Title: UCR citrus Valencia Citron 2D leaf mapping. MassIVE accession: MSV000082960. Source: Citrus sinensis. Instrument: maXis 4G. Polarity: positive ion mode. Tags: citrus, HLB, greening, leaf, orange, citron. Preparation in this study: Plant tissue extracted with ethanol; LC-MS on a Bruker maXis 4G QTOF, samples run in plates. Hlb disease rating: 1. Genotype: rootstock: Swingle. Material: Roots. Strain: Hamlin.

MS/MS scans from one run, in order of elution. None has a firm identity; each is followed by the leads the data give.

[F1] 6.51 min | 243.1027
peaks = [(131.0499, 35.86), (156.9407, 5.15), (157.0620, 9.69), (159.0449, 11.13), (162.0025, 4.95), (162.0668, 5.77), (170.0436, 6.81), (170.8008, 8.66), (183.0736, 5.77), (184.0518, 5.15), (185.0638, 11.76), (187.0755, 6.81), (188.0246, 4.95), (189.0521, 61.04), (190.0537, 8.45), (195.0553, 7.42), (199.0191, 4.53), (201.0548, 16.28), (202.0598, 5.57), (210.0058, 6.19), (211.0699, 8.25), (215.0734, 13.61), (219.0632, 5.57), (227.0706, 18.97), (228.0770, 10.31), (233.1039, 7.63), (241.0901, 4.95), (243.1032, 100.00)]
Composition C15H15O3+; not identified further.

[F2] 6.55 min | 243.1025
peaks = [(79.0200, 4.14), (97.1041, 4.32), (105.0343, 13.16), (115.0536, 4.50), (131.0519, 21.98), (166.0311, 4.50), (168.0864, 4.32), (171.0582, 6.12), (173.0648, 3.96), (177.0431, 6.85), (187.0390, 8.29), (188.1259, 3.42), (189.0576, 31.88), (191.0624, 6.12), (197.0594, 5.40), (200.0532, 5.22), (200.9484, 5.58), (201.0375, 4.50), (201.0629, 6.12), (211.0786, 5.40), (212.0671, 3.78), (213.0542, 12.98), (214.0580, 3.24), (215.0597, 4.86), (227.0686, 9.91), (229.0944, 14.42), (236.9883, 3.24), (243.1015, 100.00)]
Best ion formula, uncertain: C15H15O3+.

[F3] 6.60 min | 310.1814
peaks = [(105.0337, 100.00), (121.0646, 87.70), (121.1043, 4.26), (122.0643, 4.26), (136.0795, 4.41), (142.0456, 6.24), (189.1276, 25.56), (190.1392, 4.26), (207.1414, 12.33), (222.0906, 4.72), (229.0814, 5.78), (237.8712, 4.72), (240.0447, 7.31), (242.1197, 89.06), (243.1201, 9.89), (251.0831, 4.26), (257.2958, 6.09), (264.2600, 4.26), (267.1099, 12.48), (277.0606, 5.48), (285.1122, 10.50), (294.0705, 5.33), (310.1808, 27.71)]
Composition C20H24NO2+; not identified further. A better scan would help confirm this. Confidence 0.93.
Peaks:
  310.1808 = C20H24NO2+ (precursor)
  242.1197 = C15H16NO2+
  222.0906 = C15H12NO+
  189.1276 = C13H17O+
  121.0646 = C8H9O+
  105.0337 = C7H5O+

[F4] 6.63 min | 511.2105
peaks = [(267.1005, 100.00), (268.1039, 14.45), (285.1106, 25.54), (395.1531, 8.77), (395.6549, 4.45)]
Best ion formula, uncertain: C30H32NaO6+. Confidence 0.67.
Peaks:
  285.1106 = C15H18NaO4+
  267.1005 = C15H16NaO3+

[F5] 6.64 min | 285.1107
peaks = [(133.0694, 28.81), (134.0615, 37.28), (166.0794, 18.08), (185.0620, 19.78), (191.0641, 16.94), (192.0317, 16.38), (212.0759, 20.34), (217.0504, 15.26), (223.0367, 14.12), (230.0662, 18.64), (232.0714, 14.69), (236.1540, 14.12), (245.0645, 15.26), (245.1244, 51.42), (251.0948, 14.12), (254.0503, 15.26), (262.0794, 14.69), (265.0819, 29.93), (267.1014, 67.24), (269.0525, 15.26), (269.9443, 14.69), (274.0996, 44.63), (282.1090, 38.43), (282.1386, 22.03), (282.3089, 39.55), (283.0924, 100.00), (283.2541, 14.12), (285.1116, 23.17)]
Best ion formula, uncertain: C15H18NaO4+. A better scan would help confirm this. Some main peaks are unassigned, so the spectrum may be mixed.

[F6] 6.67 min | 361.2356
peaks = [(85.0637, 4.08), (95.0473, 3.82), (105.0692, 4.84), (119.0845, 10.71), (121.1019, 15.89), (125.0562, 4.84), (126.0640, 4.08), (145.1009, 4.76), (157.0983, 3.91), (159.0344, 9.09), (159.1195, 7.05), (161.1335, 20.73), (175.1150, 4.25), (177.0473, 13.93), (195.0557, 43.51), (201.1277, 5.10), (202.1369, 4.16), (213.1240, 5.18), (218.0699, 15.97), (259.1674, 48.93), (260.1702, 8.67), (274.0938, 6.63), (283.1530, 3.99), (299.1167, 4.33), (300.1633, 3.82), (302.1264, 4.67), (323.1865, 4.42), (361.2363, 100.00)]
Best ion formula, uncertain: C20H34NaO4+. A better scan would help confirm this.

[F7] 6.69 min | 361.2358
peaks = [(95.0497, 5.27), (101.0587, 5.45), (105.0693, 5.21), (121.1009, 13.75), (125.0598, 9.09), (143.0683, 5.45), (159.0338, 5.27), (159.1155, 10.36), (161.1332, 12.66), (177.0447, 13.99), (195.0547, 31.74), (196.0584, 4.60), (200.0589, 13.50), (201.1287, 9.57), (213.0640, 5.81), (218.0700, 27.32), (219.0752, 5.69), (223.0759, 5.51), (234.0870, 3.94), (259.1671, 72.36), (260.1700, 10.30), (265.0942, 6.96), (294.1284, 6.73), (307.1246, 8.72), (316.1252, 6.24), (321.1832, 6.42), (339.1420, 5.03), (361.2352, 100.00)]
C20H34NaO4+; most likely C20H34O4 as [M+Na]+. No structure assigned. Confidence 0.86.
Peaks:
  361.2352 = C20H34NaO4+ (precursor)
  259.1671 = C15H24NaO2+
  161.1332 = C12H17+
  143.0683 = C5H12NaO3+
  125.0598 = C7H9O2+
  121.1009 = C9H13+
  105.0693 = C8H9+
  95.0497 = C6H7O+

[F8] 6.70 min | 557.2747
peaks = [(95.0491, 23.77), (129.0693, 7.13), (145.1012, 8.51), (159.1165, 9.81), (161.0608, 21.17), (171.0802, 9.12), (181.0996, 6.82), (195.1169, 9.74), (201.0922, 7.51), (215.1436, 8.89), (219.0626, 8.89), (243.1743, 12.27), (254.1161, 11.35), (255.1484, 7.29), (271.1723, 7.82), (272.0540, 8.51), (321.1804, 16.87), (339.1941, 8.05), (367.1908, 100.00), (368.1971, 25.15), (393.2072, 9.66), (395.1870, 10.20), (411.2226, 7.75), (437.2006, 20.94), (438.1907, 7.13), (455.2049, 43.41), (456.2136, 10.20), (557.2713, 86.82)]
Best ion formula, uncertain: C29H42NaO9+. Confidence 0.80.
Peaks:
  557.2713 = C29H42NaO9+ (precursor)
  393.2072 = C23H30NaO4+
  339.1941 = C20H28NaO3+
  254.1161 = C13H18O5+•
  243.1743 = C17H23O+
  219.0626 = C10H12NaO4+
  215.1436 = C15H19O+
  201.0922 = C13H13O2+
  195.1169 = C15H15+
  171.0802 = C12H11O+
  161.0608 = C10H9O2+
  159.1165 = C12H15+
  145.1012 = C11H13+
  129.0693 = C10H9+
  95.0491 = C6H7O+
Chance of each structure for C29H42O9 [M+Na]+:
  esculentin B, C=CC(C)=CCC1(C)C(C)C(O)C(O)C23C(=CC(OC(=O)CC(C)C)CC12)C(OC(C)=O)OC3OC(C)=O (0.14)
  CCCC(=O)OC1CC23C(OC(C)=O)OC(OC(C)=O)C2C(C(=O)OC)CCC3C2(C)CC=CC(C)(C)C12 (in silico) (0.03)
  not listed (0.83)
